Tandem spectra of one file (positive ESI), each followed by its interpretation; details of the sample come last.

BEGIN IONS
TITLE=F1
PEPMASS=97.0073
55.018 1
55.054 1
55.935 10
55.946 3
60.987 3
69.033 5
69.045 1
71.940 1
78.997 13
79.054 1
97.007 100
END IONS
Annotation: Mass differences fit H2O to 78.997, 2 H2O to 60.987. No confident formula. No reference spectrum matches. tR 68 s.

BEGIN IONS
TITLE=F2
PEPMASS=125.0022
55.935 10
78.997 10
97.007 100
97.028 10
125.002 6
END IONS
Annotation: Mass differences fit CO to 97.007, CH2O2 to 78.997. No confident formula. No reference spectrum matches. tR 69 s.

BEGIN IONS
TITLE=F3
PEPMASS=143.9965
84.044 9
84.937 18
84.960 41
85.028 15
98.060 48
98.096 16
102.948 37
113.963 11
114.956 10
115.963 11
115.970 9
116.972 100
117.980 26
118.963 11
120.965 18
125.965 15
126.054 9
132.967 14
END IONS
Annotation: Likely inorganic or metal-containing ion. A better scan would help confirm this. (p = 0.78). tR 70 s.

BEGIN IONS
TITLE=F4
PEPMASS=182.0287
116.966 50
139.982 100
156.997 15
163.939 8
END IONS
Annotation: Likely inorganic or metal-containing ion. (p = 0.80). tR 70 s.

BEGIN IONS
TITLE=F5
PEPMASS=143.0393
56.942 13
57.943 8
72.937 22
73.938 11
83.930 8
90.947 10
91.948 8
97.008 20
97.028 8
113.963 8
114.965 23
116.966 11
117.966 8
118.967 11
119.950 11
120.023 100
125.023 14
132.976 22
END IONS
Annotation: No confident formula. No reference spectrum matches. tR 71 s.

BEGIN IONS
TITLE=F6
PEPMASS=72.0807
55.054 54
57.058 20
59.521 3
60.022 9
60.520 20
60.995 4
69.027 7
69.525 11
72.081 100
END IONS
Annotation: Ion formula probably C4H10N+. Possibly formed in the source. (p = 0.82). tR 71 s.
Peak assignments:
- 72.081 = C4H10N+ (precursor)
- 55.054 = C4H7+

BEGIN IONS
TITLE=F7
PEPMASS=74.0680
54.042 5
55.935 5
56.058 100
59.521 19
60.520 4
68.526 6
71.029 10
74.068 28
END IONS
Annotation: The ion is C4H9O+. What was isolated is the M+1 isotope of that ion. tR 71 s.

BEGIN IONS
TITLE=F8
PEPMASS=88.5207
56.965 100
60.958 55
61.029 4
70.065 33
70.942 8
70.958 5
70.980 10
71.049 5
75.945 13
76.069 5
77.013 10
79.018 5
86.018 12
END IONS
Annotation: No confident formula. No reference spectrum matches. tR 71 s.

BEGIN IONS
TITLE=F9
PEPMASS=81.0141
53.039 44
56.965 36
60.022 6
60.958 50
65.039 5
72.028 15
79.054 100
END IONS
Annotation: No confident formula. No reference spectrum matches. tR 72 s.

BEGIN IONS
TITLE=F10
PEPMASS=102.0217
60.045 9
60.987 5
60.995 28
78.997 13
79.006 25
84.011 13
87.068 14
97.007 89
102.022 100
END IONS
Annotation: Mass differences fit H2O to 84.011. No confident formula. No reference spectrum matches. tR 72 s.

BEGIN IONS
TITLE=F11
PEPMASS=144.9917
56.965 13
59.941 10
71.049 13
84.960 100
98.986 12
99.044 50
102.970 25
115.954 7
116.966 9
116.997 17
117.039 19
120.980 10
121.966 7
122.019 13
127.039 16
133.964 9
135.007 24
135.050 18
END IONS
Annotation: Mass differences fit CO to 116.997, CH2O2 to 98.986. No confident formula. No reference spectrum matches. tR 72 s.

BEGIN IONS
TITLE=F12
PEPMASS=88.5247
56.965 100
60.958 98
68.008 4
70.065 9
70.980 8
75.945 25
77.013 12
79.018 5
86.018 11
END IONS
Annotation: No confident formula. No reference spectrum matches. tR 73 s.

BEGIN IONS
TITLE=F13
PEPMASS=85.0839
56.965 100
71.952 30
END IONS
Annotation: Ion formula probably C5H10N+. What was isolated is the M+1 isotope of that ion. tR 73 s.

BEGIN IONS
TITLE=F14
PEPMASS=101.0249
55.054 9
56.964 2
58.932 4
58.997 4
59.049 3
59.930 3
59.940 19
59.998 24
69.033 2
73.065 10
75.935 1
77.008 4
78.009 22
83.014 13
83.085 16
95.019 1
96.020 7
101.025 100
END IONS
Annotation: Mass differences fit H2O to 83.014. No confident formula. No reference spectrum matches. tR 73 s.

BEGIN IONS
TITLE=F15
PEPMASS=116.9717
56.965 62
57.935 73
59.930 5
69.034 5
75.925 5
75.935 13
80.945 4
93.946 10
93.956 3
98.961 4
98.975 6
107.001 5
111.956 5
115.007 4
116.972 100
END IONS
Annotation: Likely inorganic or metal-containing ion. (p = 0.80). tR 74 s.

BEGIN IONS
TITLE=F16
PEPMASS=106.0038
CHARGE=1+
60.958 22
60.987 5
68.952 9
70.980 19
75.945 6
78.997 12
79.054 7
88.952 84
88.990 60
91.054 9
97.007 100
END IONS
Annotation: No confident formula. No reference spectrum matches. tR 74 s.

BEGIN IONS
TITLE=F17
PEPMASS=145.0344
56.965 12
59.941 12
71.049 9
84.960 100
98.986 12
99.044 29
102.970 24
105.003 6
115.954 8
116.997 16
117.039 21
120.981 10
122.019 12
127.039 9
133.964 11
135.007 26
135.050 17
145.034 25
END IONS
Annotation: Mass differences fit CO to 117.039. No confident formula. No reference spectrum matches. tR 74 s.

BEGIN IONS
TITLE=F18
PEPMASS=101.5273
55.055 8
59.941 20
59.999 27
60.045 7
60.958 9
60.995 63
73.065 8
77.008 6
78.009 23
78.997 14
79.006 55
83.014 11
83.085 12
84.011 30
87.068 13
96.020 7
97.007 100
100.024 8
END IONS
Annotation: No confident formula. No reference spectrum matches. tR 75 s.

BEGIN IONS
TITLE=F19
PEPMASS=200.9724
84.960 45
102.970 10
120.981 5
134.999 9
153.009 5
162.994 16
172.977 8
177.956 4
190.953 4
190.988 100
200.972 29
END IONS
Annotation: Probably not a sample metabolite as such: calcium adduct ion, CaC8H3NO3+. (p = 0.93). tR 75 s.

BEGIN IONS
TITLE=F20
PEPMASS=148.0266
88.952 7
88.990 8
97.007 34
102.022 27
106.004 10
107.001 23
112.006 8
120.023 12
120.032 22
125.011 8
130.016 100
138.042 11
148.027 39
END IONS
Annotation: Mass differences fit H2O to 130.016, CO to 120.032, CH2O2 to 102.022. No confident formula. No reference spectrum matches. tR 75 s.

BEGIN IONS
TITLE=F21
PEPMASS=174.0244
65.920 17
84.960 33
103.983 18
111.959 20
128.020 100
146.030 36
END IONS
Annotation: Mass differences fit CO to 146.030, CH2O2 to 128.020. No confident formula. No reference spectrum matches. tR 76 s.

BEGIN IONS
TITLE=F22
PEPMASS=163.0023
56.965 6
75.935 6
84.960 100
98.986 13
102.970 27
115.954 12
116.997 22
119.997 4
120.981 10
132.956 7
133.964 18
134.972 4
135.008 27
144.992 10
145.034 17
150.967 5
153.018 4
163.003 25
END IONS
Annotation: Likely inorganic or metal-containing ion. (p = 0.80). tR 76 s.

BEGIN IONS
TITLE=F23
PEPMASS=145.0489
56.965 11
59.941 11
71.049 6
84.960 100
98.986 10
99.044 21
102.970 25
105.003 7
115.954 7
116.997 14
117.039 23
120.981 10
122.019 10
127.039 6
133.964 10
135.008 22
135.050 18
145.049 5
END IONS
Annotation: Ion formula probably C6H9O4+. Much of the strong signal is not assigned to this ion. tR 76 s.

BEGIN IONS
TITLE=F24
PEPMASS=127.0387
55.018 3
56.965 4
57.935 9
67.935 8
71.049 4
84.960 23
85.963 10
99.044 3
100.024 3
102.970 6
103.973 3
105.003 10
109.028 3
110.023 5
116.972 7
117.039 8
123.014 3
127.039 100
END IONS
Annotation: Ion formula probably C6H7O3+. tR 76 s.

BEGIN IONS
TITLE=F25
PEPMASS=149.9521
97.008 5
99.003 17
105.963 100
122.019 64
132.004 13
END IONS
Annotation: Likely inorganic or metal-containing ion. A better scan would help confirm this. (p = 0.68). tR 76 s.

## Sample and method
Species: Homo sapiens
Preparation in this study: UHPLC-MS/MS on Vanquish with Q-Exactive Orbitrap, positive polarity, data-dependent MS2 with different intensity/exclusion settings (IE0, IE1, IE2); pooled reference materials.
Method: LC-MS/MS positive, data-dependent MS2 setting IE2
Material: plasma
Data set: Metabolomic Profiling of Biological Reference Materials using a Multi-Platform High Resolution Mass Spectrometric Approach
